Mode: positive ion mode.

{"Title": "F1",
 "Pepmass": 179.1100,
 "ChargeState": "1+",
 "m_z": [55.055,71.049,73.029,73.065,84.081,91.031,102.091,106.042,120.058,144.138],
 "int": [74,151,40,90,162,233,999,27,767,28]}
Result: By mass alone: 102.091 C5H12NO+, 73.065 C4H9O+. No confident formula. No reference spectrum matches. Observed at 145 s.

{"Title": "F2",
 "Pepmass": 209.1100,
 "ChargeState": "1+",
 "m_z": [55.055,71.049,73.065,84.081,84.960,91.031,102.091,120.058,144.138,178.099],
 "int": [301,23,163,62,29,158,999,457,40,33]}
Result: By mass alone: 84.081 C5H10N+, 55.055 C4H7+. No confident formula. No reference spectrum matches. Observed at 146 s.

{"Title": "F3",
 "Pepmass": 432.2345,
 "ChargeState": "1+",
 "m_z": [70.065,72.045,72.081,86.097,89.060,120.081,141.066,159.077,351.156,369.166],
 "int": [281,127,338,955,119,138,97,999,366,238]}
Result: By mass alone: 159.077 C6H11N2O3+, 141.066 C6H9N2O2+, 120.081 C8H10N+, 89.060 C4H9O2+, 86.097 C5H12N+, 72.081 C4H10N+, 72.045 C3H6NO+, 70.065 C4H8N+. Commonly read as 86.097 (leucine or isoleucine immonium), 70.065 (proline immonium), though other structures fit. Ranked ion formulas (unconfirmed): C19H34N3O8+ (100% of fragment height). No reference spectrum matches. Observed at 147 s.

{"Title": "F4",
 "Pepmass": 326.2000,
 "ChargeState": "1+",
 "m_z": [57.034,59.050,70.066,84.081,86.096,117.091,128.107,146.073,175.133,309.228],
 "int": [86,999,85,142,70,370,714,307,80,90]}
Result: Ranked ion formulas (unconfirmed): C14H32NO5S+ (90% of fragment height). The first would be C14H31NO5S as [M+H]+. Under C14H32NO5S+: peaks explained: 175.133 C9H19O3+, 128.107 C7H14NO+, 117.091 C6H13O2+, 86.096 C5H12N+, 84.081 C5H10N+, 70.066 C4H8N+, 59.050 C3H7O+, 57.034 C3H5O+. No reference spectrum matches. Observed at 148 s.

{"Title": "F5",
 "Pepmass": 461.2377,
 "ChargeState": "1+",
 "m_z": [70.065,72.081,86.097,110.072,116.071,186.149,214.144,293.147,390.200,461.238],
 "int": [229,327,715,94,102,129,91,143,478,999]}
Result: Ion formula probably C21H34N4NaO6+. This ion alone may not settle the call. Observed at 152 s.
Annotated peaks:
  70.065: C4H8N+
  72.081: C4H10N+
  86.097: C5H12N+
  110.072: C5H8N3+
  116.071: C5H10NO2+
  186.149: C10H20NO2+
  214.144: C11H20NO3+
  390.200: C18H29N3NaO5+ loss of C3H5NO
  461.238: C21H34N4NaO6+ (precursor)

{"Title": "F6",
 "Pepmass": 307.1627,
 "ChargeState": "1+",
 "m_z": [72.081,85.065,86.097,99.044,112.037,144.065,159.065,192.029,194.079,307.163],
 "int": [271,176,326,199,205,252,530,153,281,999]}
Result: Ion C14H24N2NaO4+, likely [M+Na]+ of C14H24N2O4; structure open. This scan alone may not settle the call. Observed at 155 s.
Annotated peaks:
  72.081: C4H10N+
  85.065: C5H9O+
  86.097: C5H12N+
  99.044: C5H7O2+
  112.037: C3H7NNaO2+
  144.065: C6H10NO3+
  159.065: C7H11O4+
  194.079: C8H13NNaO3+
  307.163: C14H24N2NaO4+ (precursor)

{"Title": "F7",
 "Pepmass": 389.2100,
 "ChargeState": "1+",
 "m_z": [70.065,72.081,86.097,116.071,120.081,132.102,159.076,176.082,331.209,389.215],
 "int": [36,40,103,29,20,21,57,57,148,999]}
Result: By mass alone: 159.076 C6H11N2O3+, 132.102 C6H14NO2+, 120.081 C8H10N+, 116.071 C5H10NO2+, 86.097 C5H12N+, 72.081 C4H10N+, 70.065 C4H8N+. Commonly read as 86.097 (leucine or isoleucine immonium), 70.065 (proline immonium), though other structures fit. No confident formula. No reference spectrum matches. Observed at 156 s.

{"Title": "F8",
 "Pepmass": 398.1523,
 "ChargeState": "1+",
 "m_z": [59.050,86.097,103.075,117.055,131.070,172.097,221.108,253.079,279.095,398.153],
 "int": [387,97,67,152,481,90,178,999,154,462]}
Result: Tentatively O=C(O)COCCN1CCN(C2=Nc3ccccc3Sc3ccccc32)CC1 or a related isomer (C21H23N3O3S, [M+H]+). Class: Benzothiazepines. Observed at 156 s.
Structure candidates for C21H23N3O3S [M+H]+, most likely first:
  O=C(O)COCCN1CCN(C2=Nc3ccccc3Sc3ccccc32)CC1, p=0.39
  not listed, p=0.61
Annotated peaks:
  59.050: C3H7O+
  86.097: C5H12N+
  103.075: C5H11O2+
  117.055: C5H9O3+
  131.070: C6H11O3+
  172.097: C8H14NO3+
  221.108: C15H13N2+
  253.079: C15H13N2S+
  279.095: C17H15N2S+
  398.153: C21H24N3O3S+ (precursor)

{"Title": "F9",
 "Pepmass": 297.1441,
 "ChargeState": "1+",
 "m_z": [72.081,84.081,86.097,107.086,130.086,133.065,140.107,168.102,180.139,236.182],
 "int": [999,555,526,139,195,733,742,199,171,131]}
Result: Ion formula probably C14H21N2O5+. Observed at 157 s.
Annotated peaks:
  72.081: C4H10N+
  84.081: C5H10N+
  86.097: C5H12N+
  107.086: C8H11+
  130.086: C6H12NO2+
  133.065: C9H9O+
  140.107: C8H14NO+
  168.102: C9H14NO2+
  180.139: C11H18NO+

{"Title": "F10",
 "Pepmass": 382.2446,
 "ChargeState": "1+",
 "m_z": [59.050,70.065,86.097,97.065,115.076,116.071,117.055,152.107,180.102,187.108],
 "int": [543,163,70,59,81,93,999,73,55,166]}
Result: Ion C17H36NO8+, likely [M+NH4]+ of C17H32O8; structure open. Observed at 158 s.
Annotated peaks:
  59.050: C3H7O+
  97.065: C6H9O+
  115.076: C6H11O2+
  117.055: C5H9O3+
  152.107: C9H14NO+
  180.102: C10H14NO2+

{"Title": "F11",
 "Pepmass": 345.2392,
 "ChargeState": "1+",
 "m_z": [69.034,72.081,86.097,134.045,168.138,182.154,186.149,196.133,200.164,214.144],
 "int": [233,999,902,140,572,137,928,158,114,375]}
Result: Ion C17H33N2O5+, likely [M+H]+ of C17H32N2O5; structure open. Class: Carboxylic acids and derivatives. Observed at 158 s.
Annotated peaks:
  69.034: C4H5O+
  72.081: C4H10N+
  86.097: C5H12N+
  134.045: C4H8NO4+
  168.138: C10H18NO+
  182.154: C11H20NO+
  186.149: C10H20NO2+
  196.133: C11H18NO2+
  200.164: C11H22NO2+
  214.144: C11H20NO3+

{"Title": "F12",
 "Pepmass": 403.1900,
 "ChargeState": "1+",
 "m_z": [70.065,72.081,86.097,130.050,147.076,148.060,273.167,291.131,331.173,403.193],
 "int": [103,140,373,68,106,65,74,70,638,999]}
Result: By mass alone: 147.076 C5H11N2O3+, 130.050 C5H8NO3+, 86.097 C5H12N+, 72.081 C4H10N+, 70.065 C4H8N+. Commonly read as 86.097 (leucine or isoleucine immonium), 70.065 (proline immonium), though other structures fit. No confident formula. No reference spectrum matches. Observed at 159 s.

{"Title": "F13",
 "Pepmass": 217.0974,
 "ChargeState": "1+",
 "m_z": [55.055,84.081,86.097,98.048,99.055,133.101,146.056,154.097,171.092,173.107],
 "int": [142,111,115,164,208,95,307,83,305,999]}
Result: Ion C12H13N2O2+, likely [M+H]+ of C12H12N2O2; structure open. Observed at 159 s.
Annotated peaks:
  55.055: C4H7+
  99.055: C4H7N2O+
  133.101: C10H13+ loss of C2N2O2
  171.092: C11H11N2+ loss of CH2O2
  173.107: C11H13N2+ loss of CO2

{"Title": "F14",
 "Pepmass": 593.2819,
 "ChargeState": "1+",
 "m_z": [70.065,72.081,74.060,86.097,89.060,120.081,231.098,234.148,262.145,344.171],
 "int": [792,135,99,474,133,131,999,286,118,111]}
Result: By mass alone: 120.081 C8H10N+, 89.060 C4H9O2+, 86.097 C5H12N+, 74.060 C3H8NO+, 72.081 C4H10N+, 70.065 C4H8N+. Commonly read as 86.097 (leucine or isoleucine immonium), 70.065 (proline immonium), though other structures fit. No confident formula. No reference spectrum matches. Observed at 160 s.

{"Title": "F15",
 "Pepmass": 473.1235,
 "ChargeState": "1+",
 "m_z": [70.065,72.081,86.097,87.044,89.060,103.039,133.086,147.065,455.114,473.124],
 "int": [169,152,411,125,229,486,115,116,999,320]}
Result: Precursor loses H2O to 455.114. By mass alone: 133.086 C6H13O3+, 103.039 C4H7O3+, 89.060 C4H9O2+, 87.044 C4H7O2+, 86.097 C5H12N+, 72.081 C4H10N+, 70.065 C4H8N+. Commonly read as 89.060 (polyethylene glycol unit), 86.097 (leucine or isoleucine immonium), 70.065 (proline immonium), though other structures fit. Ranked ion formulas (unconfirmed): C19H25N2O10S+ (96% of fragment height). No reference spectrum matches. Observed at 163 s.

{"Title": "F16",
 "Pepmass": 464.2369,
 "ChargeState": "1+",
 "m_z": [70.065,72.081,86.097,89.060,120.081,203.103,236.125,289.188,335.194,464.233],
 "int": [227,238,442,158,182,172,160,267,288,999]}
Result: Precursor loses C5H7NO3 to 335.194. By mass alone: 120.081 C8H10N+, 89.060 C4H9O2+, 86.097 C5H12N+, 72.081 C4H10N+, 70.065 C4H8N+. Commonly read as 120.081 (phenylalanine immonium), 89.060 (polyethylene glycol unit), 86.097 (leucine or isoleucine immonium), though other structures fit. No confident formula. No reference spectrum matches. Observed at 163 s.

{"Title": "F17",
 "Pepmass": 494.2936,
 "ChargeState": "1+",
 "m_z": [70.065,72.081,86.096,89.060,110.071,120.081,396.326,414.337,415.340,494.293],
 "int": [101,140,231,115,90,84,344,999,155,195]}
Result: Ion formula probably C27H44NO5S+. Observed at 165 s.
Annotated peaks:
  70.065: C4H8N+
  72.081: C4H10N+
  86.096: C5H12N+
  120.081: C8H10N+
  396.326: C27H42NO+ loss of H2O4S
  414.337: C27H44NO2+ loss of SO3
  494.293: C27H44NO5S+ (precursor)

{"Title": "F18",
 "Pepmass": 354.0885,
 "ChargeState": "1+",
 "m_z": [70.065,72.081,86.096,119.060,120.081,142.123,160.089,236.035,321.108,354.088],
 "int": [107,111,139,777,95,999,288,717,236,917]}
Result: The ion is C16H15F3N3OS+. Observed at 168 s.
Annotated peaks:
  70.065: C4H8N+
  72.081: C4H10N+
  86.096: C5H12N+
  119.060: C7H7N2+
  160.089: C6H11FN3O+
  321.108: C16H14F3N3O+•
  354.088: C16H15F3N3OS+ (precursor)

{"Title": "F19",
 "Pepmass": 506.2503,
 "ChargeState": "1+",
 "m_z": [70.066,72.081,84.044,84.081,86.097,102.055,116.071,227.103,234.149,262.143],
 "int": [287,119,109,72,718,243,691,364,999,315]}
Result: By mass alone: 116.071 C5H10NO2+, 102.055 C4H8NO2+, 86.097 C5H12N+, 84.081 C5H10N+, 84.044 C4H6NO+, 72.081 C4H10N+, 70.066 C4H8N+. Commonly read as 86.097 (leucine or isoleucine immonium), 70.066 (proline immonium), though other structures fit. Ranked ion formulas (unconfirmed): C25H36N3O8+ (94% of fragment height). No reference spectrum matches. Observed at 168 s.

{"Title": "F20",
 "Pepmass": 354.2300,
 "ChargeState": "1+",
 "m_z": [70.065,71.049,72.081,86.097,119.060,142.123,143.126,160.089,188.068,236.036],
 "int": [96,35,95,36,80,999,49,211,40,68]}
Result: By mass alone: 142.123 C8H16NO+, 119.060 C7H7N2+, 72.081 C4H10N+, 70.065 C4H8N+. No confident formula. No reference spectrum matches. Observed at 170 s.

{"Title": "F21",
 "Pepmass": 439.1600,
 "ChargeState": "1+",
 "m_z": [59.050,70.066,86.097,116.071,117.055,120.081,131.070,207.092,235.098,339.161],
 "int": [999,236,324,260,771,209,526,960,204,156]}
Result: By mass alone: 131.070 C6H11O3+, 120.081 C8H10N+, 117.055 C5H9O3+, 116.071 C5H10NO2+, 86.097 C5H12N+, 70.066 C4H8N+, 59.050 C3H7O+. Commonly read as 120.081 (phenylalanine immonium), 86.097 (leucine or isoleucine immonium), 70.066 (proline immonium), though other structures fit. No confident formula. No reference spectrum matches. Observed at 174 s.

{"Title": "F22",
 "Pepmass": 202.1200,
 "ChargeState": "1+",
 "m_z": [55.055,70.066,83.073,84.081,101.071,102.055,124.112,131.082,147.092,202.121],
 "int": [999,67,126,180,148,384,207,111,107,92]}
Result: By mass alone: 147.092 C9H11N2+, 131.082 C5H11N2O2+, 124.112 C8H14N+, 102.055 C4H8NO2+, 101.071 C4H9N2O+, 84.081 C5H10N+, 70.066 C4H8N+, 55.055 C4H7+. Commonly read as 84.081 (lysine or pipecolate immonium), though other structures fit. No confident formula. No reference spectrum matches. Observed at 178 s.

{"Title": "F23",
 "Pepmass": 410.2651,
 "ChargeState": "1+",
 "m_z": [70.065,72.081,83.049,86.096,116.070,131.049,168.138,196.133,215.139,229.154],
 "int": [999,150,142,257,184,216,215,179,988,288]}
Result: Ion formula probably C21H36N3O5+. Observed at 179 s.
Structure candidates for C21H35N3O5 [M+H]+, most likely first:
  CCC=CC(=O)NC(C(=O)N1CCCC1C(=O)NC(C(=O)O)C(C)C)C(C)CC (in silico), p=0.11
  CCC=CC(=O)NC(C(=O)NC(C(=O)N1CCCC1C(=O)O)C(C)C)C(C)CC (in silico), p=0.03
  not listed, p=0.86
Annotated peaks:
  70.065: C4H8N+
  72.081: C4H10N+
  83.049: C5H7O+
  86.096: C5H12N+
  116.070: C5H10NO2+
  131.049: C9H7O+
  168.138: C10H18NO+
  196.133: C11H18NO2+
  215.139: C10H19N2O3+
  229.154: C11H21N2O3+

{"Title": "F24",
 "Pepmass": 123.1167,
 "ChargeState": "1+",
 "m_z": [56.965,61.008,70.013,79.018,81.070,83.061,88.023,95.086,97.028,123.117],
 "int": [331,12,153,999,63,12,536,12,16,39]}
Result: Ion formula probably C9H15+. Some main peaks are unassigned, so the spectrum may be mixed. Observed at 182 s.

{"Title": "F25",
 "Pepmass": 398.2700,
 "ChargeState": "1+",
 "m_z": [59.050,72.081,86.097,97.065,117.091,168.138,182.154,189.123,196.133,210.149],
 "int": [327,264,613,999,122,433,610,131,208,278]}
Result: Ranked ion formulas (unconfirmed): C25H36NO3+ (90% of fragment height). The first would be C25H35NO3 as [M+H]+. Under C25H36NO3+: main product ions: 210.149 C12H20NO2+, 196.133 C11H18NO2+, 182.154 C11H20NO+, 168.138 C10H18NO+, 117.091 C6H13O2+, 97.065 C6H9O+, 86.097 C5H12N+, 72.081 C4H10N+, 59.050 C3H7O+. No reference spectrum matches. Observed at 187 s.

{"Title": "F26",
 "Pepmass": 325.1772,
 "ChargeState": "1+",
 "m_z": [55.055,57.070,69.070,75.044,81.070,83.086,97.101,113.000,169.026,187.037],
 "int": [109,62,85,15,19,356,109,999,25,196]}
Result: Ion formula probably C19H26NaO3+. This ion alone may not settle the call. Observed at 192 s.
Annotated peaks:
  55.055: C4H7+
  57.070: C4H9+
  69.070: C5H9+
  83.086: C6H11+
  97.101: C7H13+
  187.037: C9H8NaO3+

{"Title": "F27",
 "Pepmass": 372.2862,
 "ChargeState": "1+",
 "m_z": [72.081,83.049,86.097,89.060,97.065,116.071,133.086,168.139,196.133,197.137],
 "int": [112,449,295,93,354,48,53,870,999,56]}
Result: By mass alone: 168.139 C10H18NO+, 133.086 C6H13O3+, 97.065 C6H9O+, 89.060 C4H9O2+, 86.097 C5H12N+, 83.049 C5H7O+, 72.081 C4H10N+. Commonly read as 86.097 (leucine or isoleucine immonium), though other structures fit. Ranked ion formulas (unconfirmed): C19H38N3O4+ (94% of fragment height). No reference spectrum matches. Observed at 193 s.

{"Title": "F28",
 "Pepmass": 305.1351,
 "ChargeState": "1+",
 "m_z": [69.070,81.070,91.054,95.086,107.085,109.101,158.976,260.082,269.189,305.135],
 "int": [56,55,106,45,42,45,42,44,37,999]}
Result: Ion formula probably C15H22NaO5+. Observed at 193 s.
Annotated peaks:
  69.070: C5H9+
  81.070: C6H9+
  91.054: C7H7+
  95.086: C7H11+
  107.085: C8H11+
  109.101: C8H13+
  305.135: C15H22NaO5+ (precursor)

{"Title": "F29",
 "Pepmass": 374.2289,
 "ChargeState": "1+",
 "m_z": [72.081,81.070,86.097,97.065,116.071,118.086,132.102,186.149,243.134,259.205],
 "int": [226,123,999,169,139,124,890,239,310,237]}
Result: Ion C17H32N3O6+, likely [M+H]+ of C17H31N3O6; structure open. Observed at 194 s.
Annotated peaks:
  72.081: C4H10N+
  81.070: C6H9+
  86.097: C5H12N+
  97.065: C6H9O+
  116.071: C5H10NO2+
  118.086: C5H12NO2+
  132.102: C6H14NO2+
  186.149: C10H20NO2+
  243.134: C11H19N2O4+
  259.205: C16H25N3+•

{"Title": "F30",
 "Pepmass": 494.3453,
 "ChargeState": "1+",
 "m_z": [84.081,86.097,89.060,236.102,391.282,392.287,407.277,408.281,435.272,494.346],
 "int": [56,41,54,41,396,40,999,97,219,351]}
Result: Precursor loses C3H9N to 435.272. By mass alone: 89.060 C4H9O2+, 84.081 C5H10N+. No confident formula. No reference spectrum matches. Observed at 196 s.

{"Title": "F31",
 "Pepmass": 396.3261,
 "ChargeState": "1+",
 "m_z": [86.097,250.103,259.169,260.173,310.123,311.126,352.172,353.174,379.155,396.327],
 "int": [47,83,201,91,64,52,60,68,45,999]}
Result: By mass alone: 86.097 C5H12N+. Commonly read as 86.097 (leucine or isoleucine immonium), though other structures fit. No confident formula. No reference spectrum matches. Observed at 196 s.

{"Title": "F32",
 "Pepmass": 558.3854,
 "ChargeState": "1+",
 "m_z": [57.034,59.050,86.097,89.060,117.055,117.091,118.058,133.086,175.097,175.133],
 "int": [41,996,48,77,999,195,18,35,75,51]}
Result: Ion C26H56NO11+, likely [M+NH4]+ of C26H52O11; structure open. Observed at 199 s.
Structure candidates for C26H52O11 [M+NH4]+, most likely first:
  CC(O)COC(C)COC(C)COC(C)COC(C)COC(C)COC(C)COC(C)COCC(=O)O (in silico), p=0.11
  CC(CO)OCC(C)OCC(C)OCC(C)OCC(C)OCC(C)OCC(C)OCC(C)OCC(=O)O (in silico), p=0.03
  not listed, p=0.86
Annotated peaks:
  57.034: C3H5O+
  59.050: C3H7O+
  89.060: C4H9O2+
  117.055: C5H9O3+
  117.091: C6H13O2+
  175.097: C8H15O4+
  175.133: C9H19O3+

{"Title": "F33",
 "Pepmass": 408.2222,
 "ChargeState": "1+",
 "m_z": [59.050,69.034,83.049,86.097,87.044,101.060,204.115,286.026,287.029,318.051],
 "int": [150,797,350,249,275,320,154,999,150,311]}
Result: The ion is C18H34NO9+. Class: Carboxylic acids and derivatives. This scan alone may not settle the call. Observed at 200 s.
Annotated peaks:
  59.050: C3H7O+
  69.034: C4H5O+
  83.049: C5H7O+
  87.044: C4H7O2+
  101.060: C5H9O2+
  204.115: C13H16O2+•

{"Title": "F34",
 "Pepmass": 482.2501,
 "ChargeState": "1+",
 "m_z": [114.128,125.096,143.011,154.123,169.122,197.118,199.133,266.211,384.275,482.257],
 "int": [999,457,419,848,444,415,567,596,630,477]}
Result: Precursor loses H3PO4 to 384.275. Ranked ion formulas (unconfirmed): C21H41NO9P+ (100% of fragment height). The first would be C21H40NO9P as [M+H]+. Under C21H41NO9P+: main product ions: 384.275 C21H38NO5+, 266.211 C16H28NO2+, 199.133 C11H19O3+, 197.118 C11H17O3+, 169.122 C10H17O2+, 154.123 C9H16NO+, 143.011 C2H8O5P+, 125.096 C8H13O+, 114.128 C7H16N+. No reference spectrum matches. Observed at 200 s.

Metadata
Source given for the study: environmental samples
Mass spectrometer: Q Exactive
Preparation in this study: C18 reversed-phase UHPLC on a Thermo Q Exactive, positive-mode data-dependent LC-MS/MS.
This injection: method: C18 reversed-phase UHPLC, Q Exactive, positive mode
Data set: EMP 500 Metabolomics
MassIVE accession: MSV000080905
